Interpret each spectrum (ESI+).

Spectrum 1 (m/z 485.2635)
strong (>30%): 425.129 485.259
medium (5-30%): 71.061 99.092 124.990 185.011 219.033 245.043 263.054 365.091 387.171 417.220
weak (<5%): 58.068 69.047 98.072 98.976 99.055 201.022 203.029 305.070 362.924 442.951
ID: Low-mass fragments fit 99.092 C5H11N2+, 71.061 C3H7N2+. Formula: undetermined. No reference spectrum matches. Retention time: 0.6 min.

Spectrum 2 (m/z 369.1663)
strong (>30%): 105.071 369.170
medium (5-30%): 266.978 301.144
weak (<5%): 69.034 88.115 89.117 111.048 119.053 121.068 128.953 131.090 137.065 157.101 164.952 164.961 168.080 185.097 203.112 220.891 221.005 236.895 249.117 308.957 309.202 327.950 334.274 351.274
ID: Low-mass fragments fit 157.101 C12H13+, 105.071 C8H9+. Formula: undetermined. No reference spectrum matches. Retention time: 0.6 min.

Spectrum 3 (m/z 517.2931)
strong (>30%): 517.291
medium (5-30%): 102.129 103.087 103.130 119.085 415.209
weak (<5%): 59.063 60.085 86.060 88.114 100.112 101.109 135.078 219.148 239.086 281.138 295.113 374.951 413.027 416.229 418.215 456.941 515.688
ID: Low-mass fragments fit 119.085 C9H11+, 103.087 C4H11N2O+, 102.129 C6H16N+, 100.112 C6H14N+, 86.060 C4H8NO+. Formula: undetermined. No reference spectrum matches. Retention time: 0.7 min.

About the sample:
Source: Mus musculus
Study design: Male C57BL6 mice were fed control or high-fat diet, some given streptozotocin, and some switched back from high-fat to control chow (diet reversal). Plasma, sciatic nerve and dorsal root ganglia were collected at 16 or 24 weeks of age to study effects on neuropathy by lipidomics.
Strain: C57BL/6
Run type: standard
Material: lipid standards
Dataset: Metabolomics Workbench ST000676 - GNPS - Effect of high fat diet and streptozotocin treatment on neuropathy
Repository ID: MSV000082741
